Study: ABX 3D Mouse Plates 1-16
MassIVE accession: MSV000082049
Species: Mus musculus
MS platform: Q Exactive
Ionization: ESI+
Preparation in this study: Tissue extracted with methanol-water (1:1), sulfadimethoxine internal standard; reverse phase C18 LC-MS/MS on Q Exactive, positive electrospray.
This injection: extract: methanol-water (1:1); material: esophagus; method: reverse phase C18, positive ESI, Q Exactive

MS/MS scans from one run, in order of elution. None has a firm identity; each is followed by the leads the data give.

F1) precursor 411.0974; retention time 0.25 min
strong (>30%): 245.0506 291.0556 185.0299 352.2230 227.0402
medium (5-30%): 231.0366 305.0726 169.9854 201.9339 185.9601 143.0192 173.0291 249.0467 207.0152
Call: Tentative formulas, best first: C16H19N4O7S+, score 0.27.

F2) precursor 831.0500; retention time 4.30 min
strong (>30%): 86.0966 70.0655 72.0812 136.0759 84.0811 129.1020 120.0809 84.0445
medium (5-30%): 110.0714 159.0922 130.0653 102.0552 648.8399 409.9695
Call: Small ions: 159.0922 C10H11N2+, 136.0759 C8H10NO+, 130.0653 C9H8N+, 120.0809 C8H10N+, 110.0714 C5H8N3+, 102.0552 C4H8NO2+, 86.0966 C5H12N+, 84.0811 C5H10N+, 84.0445 C4H6NO+, 72.0812 C4H10N+, 70.0655 C4H8N+.

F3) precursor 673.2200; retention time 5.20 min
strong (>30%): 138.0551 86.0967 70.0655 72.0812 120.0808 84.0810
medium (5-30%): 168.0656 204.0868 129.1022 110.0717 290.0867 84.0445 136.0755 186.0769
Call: Small ions: 138.0551 C7H8NO2+, 120.0808 C8H10N+, 86.0967 C5H12N+, 84.0810 C5H10N+, 84.0445 C4H6NO+, 72.0812 C4H10N+, 70.0655 C4H8N+. Tentative formulas, best first: C27H37N4O16+, score 0.30.

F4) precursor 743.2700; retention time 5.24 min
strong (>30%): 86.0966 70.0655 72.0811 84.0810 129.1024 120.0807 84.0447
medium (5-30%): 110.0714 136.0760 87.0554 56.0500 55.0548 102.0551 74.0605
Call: Small ions: 136.0760 C8H10NO+, 129.1024 C6H13N2O+, 120.0807 C8H10N+, 110.0714 C5H8N3+, 102.0551 C4H8NO2+, 87.0554 C3H7N2O+, 86.0966 C5H12N+, 84.0810 C5H10N+, 84.0447 C4H6NO+, 74.0605 C3H8NO+, 72.0811 C4H10N+, 70.0655 C4H8N+, 56.0500 C3H6N+, 55.0548 C4H7+.

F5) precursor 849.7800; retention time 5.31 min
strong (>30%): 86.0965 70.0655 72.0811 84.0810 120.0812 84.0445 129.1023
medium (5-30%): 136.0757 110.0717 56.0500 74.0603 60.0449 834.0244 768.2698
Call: Small ions: 120.0812 C8H10N+, 86.0965 C5H12N+, 84.0810 C5H10N+, 84.0445 C4H6NO+, 74.0603 C3H8NO+, 72.0811 C4H10N+, 70.0655 C4H8N+, 60.0449 C2H6NO+, 56.0500 C3H6N+.

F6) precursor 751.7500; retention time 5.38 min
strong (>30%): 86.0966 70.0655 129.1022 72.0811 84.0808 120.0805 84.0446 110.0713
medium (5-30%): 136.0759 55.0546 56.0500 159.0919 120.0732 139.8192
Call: Small ions: 159.0919 C10H11N2+, 136.0759 C8H10NO+, 120.0805 C8H10N+, 110.0713 C5H8N3+, 86.0966 C5H12N+, 84.0808 C5H10N+, 84.0446 C4H6NO+, 72.0811 C4H10N+, 70.0655 C4H8N+, 56.0500 C3H6N+, 55.0546 C4H7+.
